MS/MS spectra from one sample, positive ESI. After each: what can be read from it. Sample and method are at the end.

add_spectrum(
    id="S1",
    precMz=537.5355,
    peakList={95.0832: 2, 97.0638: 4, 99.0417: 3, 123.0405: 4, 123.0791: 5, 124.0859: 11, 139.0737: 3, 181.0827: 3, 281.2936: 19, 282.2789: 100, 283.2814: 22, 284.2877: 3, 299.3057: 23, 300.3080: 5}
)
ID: Ion formula probably C34H69N2O2+. A better scan would help confirm this. Retention 11.7 min.

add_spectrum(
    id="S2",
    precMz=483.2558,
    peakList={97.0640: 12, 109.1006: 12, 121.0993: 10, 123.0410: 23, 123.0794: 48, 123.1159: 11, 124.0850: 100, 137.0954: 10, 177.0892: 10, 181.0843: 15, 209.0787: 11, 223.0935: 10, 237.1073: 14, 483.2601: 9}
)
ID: By mass alone: 137.0954 C9H13O+, 123.1159 C9H15+, 109.1006 C8H13+, 97.0640 C6H9O+. Tentative formulas, best first: C23H40NaO9+, score 0.23. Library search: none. Retention 11.3 min.

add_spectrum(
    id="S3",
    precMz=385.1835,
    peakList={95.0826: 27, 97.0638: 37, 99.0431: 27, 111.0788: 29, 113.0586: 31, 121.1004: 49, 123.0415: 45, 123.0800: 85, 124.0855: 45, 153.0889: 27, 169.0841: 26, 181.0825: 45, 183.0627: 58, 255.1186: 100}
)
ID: By mass alone: 124.0855 C6H10N3+, 121.1004 C9H13+, 113.0586 C6H9O2+, 99.0431 C5H7O2+, 97.0638 C6H9O+. No formula scored well. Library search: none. Retention 10.9 min.

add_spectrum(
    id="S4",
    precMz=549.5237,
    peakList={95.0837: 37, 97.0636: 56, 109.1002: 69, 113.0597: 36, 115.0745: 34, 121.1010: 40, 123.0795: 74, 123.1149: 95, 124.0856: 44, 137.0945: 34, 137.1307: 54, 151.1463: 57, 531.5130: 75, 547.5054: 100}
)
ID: By mass alone: 124.0856 C6H10N3+, 115.0745 C6H11O2+, 109.1002 C8H13+. No formula scored well. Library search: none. Retention 11.0 min.

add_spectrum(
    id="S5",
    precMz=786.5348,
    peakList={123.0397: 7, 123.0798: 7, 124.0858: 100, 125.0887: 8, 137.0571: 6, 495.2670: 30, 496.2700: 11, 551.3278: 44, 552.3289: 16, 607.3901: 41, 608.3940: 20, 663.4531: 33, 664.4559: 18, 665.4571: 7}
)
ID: By mass alone: 124.0858 C6H10N3+. No formula scored well. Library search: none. Retention 11.5 min.

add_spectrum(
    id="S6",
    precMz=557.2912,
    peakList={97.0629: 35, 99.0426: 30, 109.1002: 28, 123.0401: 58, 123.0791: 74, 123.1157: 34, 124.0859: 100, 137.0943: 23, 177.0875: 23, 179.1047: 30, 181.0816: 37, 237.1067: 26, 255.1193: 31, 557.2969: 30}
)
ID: By mass alone: 124.0859 C6H10N3+, 123.1157 C9H15+, 109.1002 C8H13+. No formula scored well. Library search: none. Retention 11.2 min.

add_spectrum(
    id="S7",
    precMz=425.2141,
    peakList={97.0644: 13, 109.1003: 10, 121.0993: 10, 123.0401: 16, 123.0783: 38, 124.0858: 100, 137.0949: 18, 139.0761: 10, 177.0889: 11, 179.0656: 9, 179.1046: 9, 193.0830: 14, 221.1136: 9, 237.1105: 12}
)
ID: Ion C20H34NaO8+, likely [M+Na]+ of C20H34O8; structure open. A better scan would help confirm this. Retention 11.6 min.
Peak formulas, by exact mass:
97.0644 = C6H9O+
109.1003 = C8H13+
121.0993 = C9H13+
137.0949 = C9H13O+
177.0889 = C11H13O2+
179.0656 = C8H12NaO3+
179.1046 = C11H15O2+
193.0830 = C9H14NaO3+
221.1136 = C11H18NaO3+

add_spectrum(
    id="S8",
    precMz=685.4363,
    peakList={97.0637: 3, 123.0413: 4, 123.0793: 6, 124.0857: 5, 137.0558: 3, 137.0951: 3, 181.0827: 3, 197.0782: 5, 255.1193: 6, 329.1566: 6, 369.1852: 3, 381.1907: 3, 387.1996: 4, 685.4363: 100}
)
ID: By mass alone: 137.0951 C9H13O+, 124.0857 C6H10N3+. No formula scored well. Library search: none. Retention 11.5 min.

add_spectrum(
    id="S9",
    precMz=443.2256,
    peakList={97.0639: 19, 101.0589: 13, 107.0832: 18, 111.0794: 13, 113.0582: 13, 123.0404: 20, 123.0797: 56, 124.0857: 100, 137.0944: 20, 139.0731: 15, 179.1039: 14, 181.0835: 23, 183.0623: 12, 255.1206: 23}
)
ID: By mass alone: 124.0857 C6H10N3+, 111.0794 C7H11O+, 101.0589 C5H9O2+, 97.0639 C6H9O+. No formula scored well. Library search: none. Retention 11.6 min.

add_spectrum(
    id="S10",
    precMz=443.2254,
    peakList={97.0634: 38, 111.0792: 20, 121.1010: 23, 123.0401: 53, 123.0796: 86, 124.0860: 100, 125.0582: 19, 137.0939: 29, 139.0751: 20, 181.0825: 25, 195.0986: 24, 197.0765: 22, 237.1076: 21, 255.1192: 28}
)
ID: Ion formula probably C20H36NaO9+. A better scan would help confirm this. Retention 11.1 min.
Peak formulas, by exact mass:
97.0634 = C6H9O+
111.0792 = C7H11O+
121.1010 = C9H13+
125.0582 = C7H9O2+
139.0751 = C8H11O2+

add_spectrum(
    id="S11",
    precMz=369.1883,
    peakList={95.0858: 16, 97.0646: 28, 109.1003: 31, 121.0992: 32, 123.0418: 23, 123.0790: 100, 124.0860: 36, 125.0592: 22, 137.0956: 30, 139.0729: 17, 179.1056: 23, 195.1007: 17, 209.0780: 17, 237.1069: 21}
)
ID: Ion formula probably C17H30NaO7+. This ion alone may not settle the call. Retention 11.3 min.
Peak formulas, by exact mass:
97.0646 = C6H9O+
109.1003 = C8H13+
125.0592 = C7H9O2+
137.0956 = C9H13O+
139.0729 = C6H12NaO2+
179.1056 = C11H15O2+

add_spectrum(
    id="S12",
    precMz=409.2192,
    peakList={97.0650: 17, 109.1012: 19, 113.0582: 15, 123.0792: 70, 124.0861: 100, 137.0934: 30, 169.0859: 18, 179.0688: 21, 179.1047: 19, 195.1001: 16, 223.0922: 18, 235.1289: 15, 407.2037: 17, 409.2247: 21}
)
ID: By mass alone: 124.0861 C6H10N3+. No formula scored well. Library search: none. Retention 11.2 min.

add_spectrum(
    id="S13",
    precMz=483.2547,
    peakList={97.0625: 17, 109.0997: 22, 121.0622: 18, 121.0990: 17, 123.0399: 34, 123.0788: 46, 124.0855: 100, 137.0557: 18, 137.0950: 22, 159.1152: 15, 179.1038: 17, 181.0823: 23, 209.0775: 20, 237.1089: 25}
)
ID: By mass alone: 159.1152 C12H15+, 137.0950 C9H13O+, 124.0855 C6H10N3+, 109.0997 C8H13+. No formula scored well. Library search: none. Retention 10.8 min.

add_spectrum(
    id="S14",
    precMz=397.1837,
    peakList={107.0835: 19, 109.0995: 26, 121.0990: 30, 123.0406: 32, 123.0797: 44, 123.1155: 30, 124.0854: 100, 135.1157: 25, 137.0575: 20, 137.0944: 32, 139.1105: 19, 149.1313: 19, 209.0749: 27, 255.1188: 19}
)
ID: By mass alone: 149.1313 C11H17+, 139.1105 C9H15O+, 135.1157 C10H15+, 124.0854 C6H10N3+, 123.1155 C9H15+. No formula scored well. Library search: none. Retention 11.0 min.

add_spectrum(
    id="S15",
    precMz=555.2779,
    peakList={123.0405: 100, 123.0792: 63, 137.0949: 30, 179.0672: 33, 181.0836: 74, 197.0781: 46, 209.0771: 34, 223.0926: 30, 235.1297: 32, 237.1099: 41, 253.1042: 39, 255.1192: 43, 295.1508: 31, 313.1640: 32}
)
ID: By mass alone: 137.0949 C9H13O+. No formula scored well. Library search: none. Retention 10.4 min.

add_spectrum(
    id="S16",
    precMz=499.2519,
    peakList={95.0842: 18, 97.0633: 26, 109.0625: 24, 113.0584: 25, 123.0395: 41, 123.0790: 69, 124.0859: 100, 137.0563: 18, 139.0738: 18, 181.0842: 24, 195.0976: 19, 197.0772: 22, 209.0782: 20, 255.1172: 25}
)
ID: Ion formula probably C23H40NaO10+. Retention 11.2 min.
Peak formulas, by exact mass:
95.0842 = C7H11+
97.0633 = C6H9O+
109.0625 = C5H10NaO+
113.0584 = C6H9O2+
137.0563 = C6H10NaO2+
139.0738 = C8H11O2+

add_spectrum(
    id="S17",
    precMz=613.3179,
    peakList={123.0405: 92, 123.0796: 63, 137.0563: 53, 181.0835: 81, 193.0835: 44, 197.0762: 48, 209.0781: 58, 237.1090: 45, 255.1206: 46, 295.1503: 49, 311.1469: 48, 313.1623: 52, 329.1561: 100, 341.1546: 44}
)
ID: No formula scored well. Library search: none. Retention 10.5 min.

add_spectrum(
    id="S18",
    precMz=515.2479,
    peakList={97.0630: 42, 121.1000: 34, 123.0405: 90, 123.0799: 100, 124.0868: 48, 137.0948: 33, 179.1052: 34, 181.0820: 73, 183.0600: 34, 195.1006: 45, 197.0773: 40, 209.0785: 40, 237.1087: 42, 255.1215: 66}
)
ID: By mass alone: 137.0948 C9H13O+, 121.1000 C9H13+. No formula scored well. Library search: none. Retention 10.7 min.

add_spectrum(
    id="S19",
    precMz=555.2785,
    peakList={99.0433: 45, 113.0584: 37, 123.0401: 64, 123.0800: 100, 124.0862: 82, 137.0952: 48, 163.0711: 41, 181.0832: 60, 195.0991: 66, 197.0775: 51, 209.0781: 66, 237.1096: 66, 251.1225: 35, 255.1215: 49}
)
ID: By mass alone: 137.0952 C9H13O+, 124.0862 C6H10N3+, 99.0433 C5H7O2+. No formula scored well. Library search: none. Retention 10.6 min.

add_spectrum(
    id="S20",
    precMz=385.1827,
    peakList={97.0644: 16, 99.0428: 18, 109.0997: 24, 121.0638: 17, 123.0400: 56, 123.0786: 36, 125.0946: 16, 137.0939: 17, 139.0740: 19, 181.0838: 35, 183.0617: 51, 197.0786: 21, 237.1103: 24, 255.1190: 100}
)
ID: Ion formula probably C17H30NaO8+. A better scan would help confirm this. Retention 10.3 min.
Peak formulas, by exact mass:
97.0644 = C6H9O+
99.0428 = C5H7O2+
109.0997 = C8H13+
121.0638 = C8H9O+
125.0946 = C8H13O+
139.0740 = C8H11O2+
183.0617 = C7H12NaO4+

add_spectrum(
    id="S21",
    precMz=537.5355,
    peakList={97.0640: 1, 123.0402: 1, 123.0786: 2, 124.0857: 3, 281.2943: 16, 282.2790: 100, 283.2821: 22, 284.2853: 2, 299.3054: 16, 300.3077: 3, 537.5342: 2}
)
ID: Ion formula probably C34H69N2O2+. A better scan would help confirm this. Retention 11.8 min.

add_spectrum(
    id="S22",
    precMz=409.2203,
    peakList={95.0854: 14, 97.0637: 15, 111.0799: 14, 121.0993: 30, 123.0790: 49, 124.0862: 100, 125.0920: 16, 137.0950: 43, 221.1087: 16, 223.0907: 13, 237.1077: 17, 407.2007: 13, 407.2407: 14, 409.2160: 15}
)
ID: By mass alone: 137.0950 C9H13O+, 124.0862 C6H10N3+, 111.0799 C7H11O+, 97.0637 C6H9O+, 95.0854 C7H11+. No formula scored well. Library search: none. Retention 11.3 min.

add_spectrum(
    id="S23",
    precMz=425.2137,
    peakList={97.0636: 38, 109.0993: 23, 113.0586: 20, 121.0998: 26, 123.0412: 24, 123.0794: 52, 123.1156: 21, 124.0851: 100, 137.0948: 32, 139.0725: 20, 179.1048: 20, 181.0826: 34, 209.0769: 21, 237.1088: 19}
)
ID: Ion C20H34NaO8+, likely [M+Na]+ of C20H34O8; structure open. A better scan would help confirm this. Retention 11.0 min.
Peak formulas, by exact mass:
97.0636 = C6H9O+
113.0586 = C6H9O2+
121.0998 = C9H13+
123.1156 = C9H15+
137.0948 = C9H13O+
139.0725 = C6H12NaO2+
179.1048 = C11H15O2+

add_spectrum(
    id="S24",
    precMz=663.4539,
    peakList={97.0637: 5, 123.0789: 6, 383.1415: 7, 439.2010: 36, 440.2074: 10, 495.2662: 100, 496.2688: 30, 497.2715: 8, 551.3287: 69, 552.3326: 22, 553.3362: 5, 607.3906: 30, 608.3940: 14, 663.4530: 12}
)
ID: Composition C42H64O4P+; not identified further. Retention 11.5 min.

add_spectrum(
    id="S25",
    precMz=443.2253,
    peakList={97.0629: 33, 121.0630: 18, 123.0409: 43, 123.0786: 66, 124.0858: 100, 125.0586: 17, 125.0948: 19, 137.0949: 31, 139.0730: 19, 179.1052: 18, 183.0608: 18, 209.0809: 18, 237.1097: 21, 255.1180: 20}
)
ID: By mass alone: 137.0949 C9H13O+, 125.0948 C8H13O+, 125.0586 C7H9O2+, 124.0858 C6H10N3+. No formula scored well. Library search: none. Retention 11.6 min.

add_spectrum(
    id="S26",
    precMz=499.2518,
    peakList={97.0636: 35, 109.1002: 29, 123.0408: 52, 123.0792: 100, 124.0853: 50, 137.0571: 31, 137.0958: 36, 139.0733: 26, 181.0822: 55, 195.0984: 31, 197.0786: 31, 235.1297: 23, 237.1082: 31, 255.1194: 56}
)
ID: Ion formula probably C23H40NaO10+. Retention 10.7 min.
Peak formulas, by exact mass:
97.0636 = C6H9O+
109.1002 = C8H13+
137.0571 = C6H10NaO2+
137.0958 = C9H13O+
139.0733 = C8H11O2+
235.1297 = C12H20NaO3+

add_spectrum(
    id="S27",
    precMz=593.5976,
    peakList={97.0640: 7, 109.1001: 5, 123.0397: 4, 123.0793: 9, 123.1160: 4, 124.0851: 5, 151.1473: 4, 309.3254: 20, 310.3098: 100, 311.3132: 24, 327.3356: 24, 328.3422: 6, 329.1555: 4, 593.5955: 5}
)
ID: Composition C38H77N2O2+; not identified further. Retention 11.4 min.

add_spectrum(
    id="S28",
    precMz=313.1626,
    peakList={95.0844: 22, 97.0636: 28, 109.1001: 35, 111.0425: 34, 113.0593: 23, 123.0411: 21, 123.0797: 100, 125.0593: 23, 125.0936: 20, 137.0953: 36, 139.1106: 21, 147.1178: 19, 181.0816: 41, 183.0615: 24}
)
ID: Ion formula probably C16H25O6+. The call may need more than this one scan. Retention 10.9 min.
Peak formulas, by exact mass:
95.0844 = C7H11+
97.0636 = C6H9O+
109.1001 = C8H13+
111.0425 = C6H7O2+
113.0593 = C6H9O2+
125.0593 = C7H9O2+
137.0953 = C9H13O+
139.1106 = C9H15O+

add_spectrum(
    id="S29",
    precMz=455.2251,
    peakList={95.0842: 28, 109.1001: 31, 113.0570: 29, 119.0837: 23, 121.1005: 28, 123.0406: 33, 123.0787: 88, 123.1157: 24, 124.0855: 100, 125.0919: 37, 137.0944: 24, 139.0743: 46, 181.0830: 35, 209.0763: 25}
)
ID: By mass alone: 124.0855 C6H10N3+, 123.1157 C9H15+, 121.1005 C9H13+, 109.1001 C8H13+, 95.0842 C7H11+. No formula scored well. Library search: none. Retention 11.4 min.

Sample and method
Source given for the study: Homo sapiens
Mass spectrometer: maXis
Study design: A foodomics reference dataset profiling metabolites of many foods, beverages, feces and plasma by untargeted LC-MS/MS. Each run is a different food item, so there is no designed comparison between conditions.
Preparation in this study: Ethanol extraction of food, fecal and plasma samples; C18 reversed-phase UHPLC, positive polarity, Bruker maXis Impact qTOF LC-MS/MS.
Sample: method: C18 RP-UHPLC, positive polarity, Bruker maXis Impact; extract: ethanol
Dataset: CIAO C18-LC-MS/MS Positive Polarity
